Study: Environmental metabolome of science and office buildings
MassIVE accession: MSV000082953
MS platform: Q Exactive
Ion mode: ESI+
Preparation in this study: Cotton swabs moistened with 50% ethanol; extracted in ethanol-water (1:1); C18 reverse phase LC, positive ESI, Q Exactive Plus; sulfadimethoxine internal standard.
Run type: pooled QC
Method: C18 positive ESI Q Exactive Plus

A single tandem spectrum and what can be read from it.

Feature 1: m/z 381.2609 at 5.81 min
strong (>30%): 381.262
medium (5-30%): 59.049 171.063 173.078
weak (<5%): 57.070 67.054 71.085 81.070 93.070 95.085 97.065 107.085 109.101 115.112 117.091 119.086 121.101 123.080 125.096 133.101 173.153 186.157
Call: Likely formula C20H38O5 ([M+Na]+, ion C20H38NaO5+). Estimated probability 0.80.
Peaks: 57.070 C4H9+; 59.049 C3H7O+; 67.054 C5H7+; 71.085 C5H11+; 81.070 C6H9+; 93.070 C7H9+; 95.085 C7H11+; 97.065 C6H9O+; 107.085 C8H11+; 109.101 C8H13+; 115.112 C7H15O+; 117.091 C6H13O2+; 119.086 C9H11+; 121.101 C9H13+; 123.080 C8H11O+; 125.096 C8H13O+; 133.101 C10H13+; 171.063 C6H12NaO4+; 173.078 C6H14NaO4+; 173.153 C10H21O2+; 381.262 precursor
